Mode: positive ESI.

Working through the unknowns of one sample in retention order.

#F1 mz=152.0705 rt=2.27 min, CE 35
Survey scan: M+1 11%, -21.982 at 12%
High, 30-100% | 152.071 [C8H10NO2+ precursor]
Mid, 5-30% | 111.081,124.076 [C7H10NO+ (CO lost)],134.060 [C8H8NO+ (H2O lost)]
Low, 0-5% | 58.066,59.074,79.055 [C6H7+ (C2H3NO2 lost)],93.070 [C7H9+ (CHNO2 lost)],106.066 [C7H8N+ (CH2O2 lost)],108.081 [C7H10N+ (CO2 lost)],111.044 [C6H7O2+ (C2H3N lost)],111.056,111.092,134.097,135.056
Annotation: Ion C8H10NO2+, likely [M+H]+ of C8H9NO2; structure open. Confidence 0.79.

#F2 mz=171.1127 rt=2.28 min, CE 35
High, 30-100% | 125.107 [C7H13N2+ (CH2O2 lost)],171.113 [C8H15N2O2+ precursor]
Mid, 5-30% | 72.045 [C3H6NO+ (C5H9NO lost)],79.055 [C6H7+ (C2H8N2O2 lost)],89.072 [C3H9N2O+ (C5H6O lost)],107.049 [C7H7O+ (CH8N2O lost)],111.044 [C6H7O2+ (C2H8N2 lost)],125.060 [C7H9O2+ (CH6N2 lost)],126.092 [C7H12NO+ (CH3NO lost)],130.123,135.044,153.055
Low, 0-5% | 81.071 [C6H9+ (C2H6N2O2 lost)],83.086 [C6H11+ (C2H4N2O2 lost)],97.065 [C6H9O+ (C2H6N2O lost)],109.065 [C7H9O+ (CH6N2O lost)],111.081 [C7H11O+ (CH4N2O lost)],154.123
Annotation: Ion C8H15N2O2+, likely [M+H]+ of C8H14N2O2; structure open. Confidence 0.71. The spectrum may be mixed.
Candidates for C8H14N2O2 [M+H]+, with the chance of each: 2-methyl-5-propan-2-yl-2,5-dihydropyrazine-3,6-diol, CC1N=C(O)C(C(C)C)N=C1O, p=0.10; something else, p=0.90

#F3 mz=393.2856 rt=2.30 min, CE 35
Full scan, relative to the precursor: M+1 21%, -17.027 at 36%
High, 30-100% | 376.259 [C21H34N3O3+ (NH3 lost)]
Low, 0-5% | 293.186,302.186
Annotation: [M+NH4]+ of C21H33N3O3; best candidate, uncertain: CC(C)(C)C(=O)Nc1cc(NC(=O)C(C)(C)C)cc(NC(=O)C(C)(C)C)c1. Class: Benzene and substituted derivatives. Confidence 0.65.
Candidates for C21H33N3O3 [M+NH4]+, with the chance of each: CC(C)(C)C(=O)Nc1cc(NC(=O)C(C)(C)C)cc(NC(=O)C(C)(C)C)c1, p=0.65; N-[3,5-bis(2-methylbutanoylamino)phenyl]-2-methylbutanamide, CCC(C)C(=O)Nc1cc(NC(=O)C(C)CC)cc(NC(=O)C(C)CC)c1, p=0.05; something else, p=0.30

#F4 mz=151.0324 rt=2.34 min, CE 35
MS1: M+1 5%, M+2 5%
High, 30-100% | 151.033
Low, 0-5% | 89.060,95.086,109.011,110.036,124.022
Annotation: Tentative composition C7H7N2S+.

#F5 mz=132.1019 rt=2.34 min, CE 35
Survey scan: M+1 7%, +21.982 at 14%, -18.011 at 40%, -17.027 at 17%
High, 30-100% | 86.097 [C5H12N+ (CH2O2 lost)],132.102 [C6H14NO2+ precursor]
Mid, 5-30% | 114.092 [C6H12NO+ (H2O lost)]
Low, 0-5% | 69.071,70.066 [C4H8N+ (C2H6O2 lost)],74.061,84.081,87.045,88.076 [C4H10NO+ (C2H4O lost)],91.055
Annotation: [M+H]+ of C6H13NO2; a weak lead is Leucine, CC(C)CC(N)C(=O)O or something close to it. Class: Carboxylic acids and derivatives. Confidence 0.55.
Candidates for C6H13NO2 [M+H]+, with the chance of each: Leucine, CC(C)CC(N)C(=O)O, p=0.55; Isoleucine, CCC(C)C(N)C(=O)O, p=0.10; something else, p=0.35

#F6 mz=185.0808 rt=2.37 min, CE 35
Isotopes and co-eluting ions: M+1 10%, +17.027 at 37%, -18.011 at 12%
High, 30-100% | 93.070 [C7H9+ (C2H4O4 lost)],121.065 [C8H9O+ (CH2O2 + H2O lost)],123.081 [C8H11O+ (CH2O3 lost)],139.075 [C8H11O2+ (CH2O2 lost)]
Mid, 5-30% | 84.082,95.086 [C7H11+ (C2H2O4 lost)],97.065 [C6H9O+ (C3H4O3 lost)],105.070 [C8H9+ (CH4O4 lost)],111.081 [C7H11O+ (C2H2O3 lost)],121.102,125.060 [C7H9O2+ (C2H4O2 lost)],126.091,133.076,167.070 [C9H11O3+ (H2O lost)]
Low, 0-5% | 84.045,85.029,111.044,185.080 [C9H13O4+ precursor]
Annotation: Ion C9H13O4+, likely [M+H]+ of C9H12O4; structure open. Confidence 0.76.

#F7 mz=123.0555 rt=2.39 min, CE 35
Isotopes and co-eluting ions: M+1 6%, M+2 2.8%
High, 30-100% | 123.056 [C6H7N2O+ precursor]
Mid, 5-30% | 80.050 [C5H6N+ (HNCO lost)]
Low, 0-5% | 95.086,96.045 [C5H6NO+ (HCN lost)],106.029 [C6H4NO+ (NH3 lost)]
Annotation: Likely Nicotinamide, NC(=O)c1cccnc1 or a close isomer (C6H6N2O, [M+H]+). Class: Pyridines and derivatives. Confidence 0.70.
Candidates for C6H6N2O [M+H]+, with the chance of each: Nicotinamide, NC(=O)c1cccnc1, p=0.43; something else, p=0.57

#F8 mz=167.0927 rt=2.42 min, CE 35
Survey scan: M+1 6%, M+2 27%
High, 30-100% | 139.098 [C6H11N4+ (CO lost)],167.093 [C7H11N4O+ precursor]
Mid, 5-30% | 81.045 [C4H5N2+ (C3H6N2O lost)],122.071 [C6H8N3+ (CH3NO lost)]
Low, 0-5% | 93.070,107.086,109.065,121.065,121.101,123.080,126.022,140.082 [C6H10N3O+ (HCN lost)],149.096,150.055
Annotation: [M+H]+ of C7H10N4O; best candidate, uncertain: 4-amino-5-formamidomethyl-2-methylpyrimidine, Cc1ncc(CNC=O)c(N)n1. Confidence 0.64.
Candidates for C7H10N4O [M+H]+, with the chance of each: 4-amino-5-formamidomethyl-2-methylpyrimidine, Cc1ncc(CNC=O)c(N)n1, p=0.64; something else, p=0.36
